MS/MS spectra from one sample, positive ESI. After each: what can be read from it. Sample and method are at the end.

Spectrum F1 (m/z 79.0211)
61.011		0.18 <C2H5S+ (H2O lost)>
62.019		0.05
63.998		0.53
76.695		0.02
79.021		1.00 <precursor>
ID: [M+H]+ of C2H6OS; probably Dimethyl sulfoxide, C[S+](C)[O-] or a near isomer. Confidence 0.87. It comes off at 8.3 min. Collision energy 40.
Structure candidates for C2H6OS [M+H]+, most likely first: Dimethyl sulfoxide, C[S+](C)[O-]: 0.45 | something else: 0.55

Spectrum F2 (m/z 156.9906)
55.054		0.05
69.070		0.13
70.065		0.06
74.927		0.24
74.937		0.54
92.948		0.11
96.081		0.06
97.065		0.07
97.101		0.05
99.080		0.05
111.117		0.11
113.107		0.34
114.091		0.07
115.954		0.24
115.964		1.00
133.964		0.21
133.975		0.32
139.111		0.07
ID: Likely inorganic or metal-containing ion. This scan alone may not settle the call. Confidence 0.78. The spectrum may be mixed. It comes off at 8.3 min. Collision energy 40.

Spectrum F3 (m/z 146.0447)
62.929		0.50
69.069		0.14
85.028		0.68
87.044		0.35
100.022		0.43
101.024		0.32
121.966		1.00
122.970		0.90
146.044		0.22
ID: Ion formula probably C5H8NO4+. May be an in-source fragment. Much of the strong signal is not assigned to this ion. The spectrum may be mixed. It comes off at 8.3 min. Collision energy 40.

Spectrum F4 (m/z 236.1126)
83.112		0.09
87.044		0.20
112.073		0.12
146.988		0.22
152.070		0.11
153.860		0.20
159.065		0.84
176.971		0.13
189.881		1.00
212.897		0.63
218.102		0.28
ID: Composition C9H18NO6+; not identified further. This scan alone may not settle the call. Much of the strong signal is not assigned to this ion. It comes off at 8.3 min. Collision energy 40.

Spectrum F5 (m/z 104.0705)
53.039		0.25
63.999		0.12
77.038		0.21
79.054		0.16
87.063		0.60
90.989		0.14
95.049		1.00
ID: Ion formula probably C4H10NO2+. Much of the strong signal is not assigned to this ion. It comes off at 8.3 min. Collision energy 40.

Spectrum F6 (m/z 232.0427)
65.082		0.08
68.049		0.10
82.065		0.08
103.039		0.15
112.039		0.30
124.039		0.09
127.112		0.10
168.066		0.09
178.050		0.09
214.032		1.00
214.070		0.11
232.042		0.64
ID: Neutral losses: H2O to 214.032. Ranked ion formulas (unconfirmed): C6H11NNaO7+ 0.65. Top candidate: [M+Na]+ of C6H11NO7. Under C6H11NNaO7+: main product ions: 214.032 C6H9NNaO6+, 124.039 C6H6NO2+, 112.039 C5H6NO2+, 103.039 C4H7O3+, 68.049 C4H6N+. It comes off at 8.2 min. Collision energy 40.

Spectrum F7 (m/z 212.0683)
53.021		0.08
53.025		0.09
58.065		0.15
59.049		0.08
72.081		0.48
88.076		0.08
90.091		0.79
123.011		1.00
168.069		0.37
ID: Small ions: 90.091 C4H12NO+, 88.076 C4H10NO+, 72.081 C4H10N+, 59.049 C3H7O+, 58.065 C3H8N+. The spectrum may be mixed. It comes off at 8.3 min. Collision energy 40.

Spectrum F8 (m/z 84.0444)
56.050		0.92 <C3H6N+ (CO lost)>
66.905		0.07
79.885		0.07
84.044		1.00 <precursor>
ID: Likely formula C4H5NO ([M+H]+, ion C4H6NO+). Confidence 0.87. It comes off at 8.3 min. Collision energy 40.

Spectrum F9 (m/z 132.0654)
68.049		0.05 <C4H6N+ (CH2O2 + H2O lost)>
70.065		0.44 <C4H8N+ (CH2O3 lost)>
71.049		0.09 <C4H7O+ (CH3NO2 lost)>
72.044		0.04
84.081		0.09
86.060		0.65 <C4H8NO+ (CH2O2 lost)>
86.096		0.08
88.076		0.26 <C4H10NO+ (CO2 lost)>
90.055		0.09 <C3H8NO2+ (C2H2O lost)>
96.081		0.11
114.091		1.00
132.065		0.28 <precursor>
ID: Likely formula C5H9NO3 ([M+H]+, ion C5H10NO3+). Confidence 0.97. The spectrum may be mixed. It comes off at 8.2 min. Collision energy 40.
Structure candidates for C5H9NO3 [M+H]+, most likely first: N-acetylalanine, CC(=O)NC(C)C(=O)O: 0.11 | N-Acetyl-beta-alanine, CC(=O)NCCC(=O)O: 0.04 | something else: 0.85

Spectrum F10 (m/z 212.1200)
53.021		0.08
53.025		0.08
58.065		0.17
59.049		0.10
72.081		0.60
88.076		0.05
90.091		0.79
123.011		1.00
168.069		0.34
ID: Small ions: 72.081 C4H10N+, 58.065 C3H8N+. The spectrum may be mixed. It comes off at 8.4 min. Collision energy 40.

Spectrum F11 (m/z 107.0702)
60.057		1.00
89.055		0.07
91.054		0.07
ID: Likely formula C4H10O3 ([M+H]+, ion C4H11O3+). Confidence 0.75. The spectrum may be mixed. It comes off at 8.3 min. Collision energy 40.
Structure candidates for C4H10O3 [M+H]+, most likely first: Diethylene glycol, OCCOCCO: 0.44 | 1,2,4-Butanetriol, OCCC(O)CO: 0.12 | 2-methoxypropane-1,1-diol, COC(C)C(O)O: 0.06 | something else: 0.38

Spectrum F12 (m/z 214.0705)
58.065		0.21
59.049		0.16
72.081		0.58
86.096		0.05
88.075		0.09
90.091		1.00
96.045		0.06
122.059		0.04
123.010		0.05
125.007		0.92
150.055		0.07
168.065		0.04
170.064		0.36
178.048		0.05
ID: Ion formula probably C9H12NO5+. Another ion of the same compound would help confirm this. The spectrum may be mixed. It comes off at 8.2 min. Collision energy 40.

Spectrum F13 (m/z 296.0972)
56.050		0.16 <C3H6N+>
74.060		0.57 <C3H8NO+>
85.975		0.08
102.055		0.29 <C4H8NO2+>
104.070		0.11 <C4H10NO2+>
120.065		1.00 <C4H10NO3+>
234.102		0.09
258.949		0.07
ID: Ion formula probably C10H18NO9+. Confidence 0.67. It comes off at 8.3 min. Collision energy 40.

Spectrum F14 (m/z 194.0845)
71.073		0.18
72.076		0.18
72.081		1.00 <C4H10N+>
73.084		0.95
89.060		0.84 <C4H9O2+>
111.080		0.09 <C7H11O+ (H5NO2S lost)>
117.960		0.12
123.011		0.49 <C3H7O3S+ (C4H9N lost)>
124.015		0.38
133.086		0.15 <C6H13O3+ (CH3NS lost)>
135.117		0.09
136.048		0.14
148.084		0.20
149.024		0.23
163.040		0.10
163.075		0.28
165.139		0.09
177.091		0.11
ID: Ion formula probably C7H16NO3S+. Confidence 0.73. It comes off at 8.3 min. Collision energy 40.

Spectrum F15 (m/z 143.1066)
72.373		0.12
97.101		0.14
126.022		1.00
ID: Composition C8H15O2+; not identified further. This scan alone may not settle the call. Much of the strong signal is not assigned to this ion. The spectrum may be mixed. It comes off at 8.4 min. Collision energy 40.

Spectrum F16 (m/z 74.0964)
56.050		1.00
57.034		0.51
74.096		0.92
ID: Composition C4H12N+; not identified further. The spectrum may be mixed. It comes off at 8.3 min. Collision energy 40.

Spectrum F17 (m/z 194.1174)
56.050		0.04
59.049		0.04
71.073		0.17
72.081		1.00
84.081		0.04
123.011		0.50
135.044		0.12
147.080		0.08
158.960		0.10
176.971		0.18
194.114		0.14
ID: Small ions: 72.081 C4H10N+. The spectrum may be mixed. It comes off at 8.3 min. Collision energy 40.

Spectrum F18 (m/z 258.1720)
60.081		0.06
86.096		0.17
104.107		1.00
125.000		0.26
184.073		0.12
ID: Small ions: 86.096 C5H12N+, 60.081 C3H10N+. The spectrum may be mixed. It comes off at 8.6 min. Collision energy 40.

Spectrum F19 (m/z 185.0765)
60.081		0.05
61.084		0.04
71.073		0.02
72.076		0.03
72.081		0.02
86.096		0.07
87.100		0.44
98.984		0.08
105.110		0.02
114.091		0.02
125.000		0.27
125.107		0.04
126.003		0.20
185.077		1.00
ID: Composition C5H15NO4P+; not identified further. What was isolated is the M+1 isotope of that ion. It comes off at 8.5 min. Collision energy 40.

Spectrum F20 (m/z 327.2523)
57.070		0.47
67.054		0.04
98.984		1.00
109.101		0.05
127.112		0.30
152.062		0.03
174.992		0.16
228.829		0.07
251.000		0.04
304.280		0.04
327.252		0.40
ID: Ion formula probably C19H35O4+. This spectrum alone may not be enough to confirm it. The spectrum may be mixed. It comes off at 8.3 min. Collision energy 40.

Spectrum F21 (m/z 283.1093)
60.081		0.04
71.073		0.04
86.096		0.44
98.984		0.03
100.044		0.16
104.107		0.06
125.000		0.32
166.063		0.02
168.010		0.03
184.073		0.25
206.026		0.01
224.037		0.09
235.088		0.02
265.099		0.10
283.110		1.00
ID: Neutral losses: H2O to 265.099, C3H9N to 224.037. Small ions: 104.107 C5H14NO+, 86.096 C5H12N+, 60.081 C3H10N+. It comes off at 8.6 min. Collision energy 40.

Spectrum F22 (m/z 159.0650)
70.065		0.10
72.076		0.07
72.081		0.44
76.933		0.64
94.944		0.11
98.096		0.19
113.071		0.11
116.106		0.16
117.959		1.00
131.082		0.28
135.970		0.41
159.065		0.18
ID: Likely inorganic or metal-containing ion. Confidence 0.80. The spectrum may be mixed. It comes off at 8.3 min. Collision energy 40.

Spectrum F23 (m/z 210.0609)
57.034		0.05 <C3H5O+>
70.065		0.20 <C4H8N+>
88.076		0.41 <C4H10NO+>
106.086		1.00
112.112		0.08
118.086		0.25
123.010		0.04
138.115		0.04
139.123		0.45
174.039		0.11 <C6H8NO5+ (2 H2O lost)>
182.117		0.07
192.050		0.05 <C6H10NO6+ (H2O lost)>
192.122		0.05
210.058		0.04
ID: Ion formula probably C6H12NO7+. Another ion of the same compound would help confirm this. Confidence 0.88. It comes off at 8.4 min. Collision energy 40.

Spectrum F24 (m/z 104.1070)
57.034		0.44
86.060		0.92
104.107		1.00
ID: Composition C5H14NO+; not identified further. May be an in-source fragment. The spectrum may be mixed. It comes off at 8.4 min. Collision energy 40.

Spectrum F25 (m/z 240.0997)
71.073		0.05
86.096		0.46 <C5H12N+>
98.984		0.07 <H4O4P+>
125.000		0.81 <C2H6O4P+>
181.026		0.29 <C5H10O5P+ (C3H9N lost)>
184.073		0.03
194.137		0.08
240.099		1.00 <precursor>
ID: Tentatively C[N+](C)(C)CCOP(=O)(O)OCCC=O or a related isomer (C8H19NO5P, [M]+). Likely class: Organic phosphoric acids and derivatives. Confidence 0.50. It comes off at 8.5 min. Collision energy 40.
Structure candidates, most likely first: Glycero-3-phosphocholine, C[N+](C)(C)CCOP(=O)([O-])OCC(O)CO as [M+H-H2O]+: 0.30 | C[N+](C)(C)CCOP(=O)(O)OCCC=O as [M]+: 0.21 | C[N+](C)(C)CCOP(=O)([O-])OCC1CO1 as [M+H]+: 0.06 | 2-oxopropyl 2-(trimethylazaniumyl)ethyl phosphate, CC(=O)COP(=O)([O-])OCC[N+](C)(C)C as [M]+: 0.06 | something else: 0.37

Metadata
Instrument: Thermo Q Exactive HF-X Orbitrap
Run type: pooled QC
Method: data-dependent MS/MS, positive mode
Run details: material: Brain; chromatography: HILIC; SeQuant ZIC- pHILIC (150 x 2.1mm,5um)
Project: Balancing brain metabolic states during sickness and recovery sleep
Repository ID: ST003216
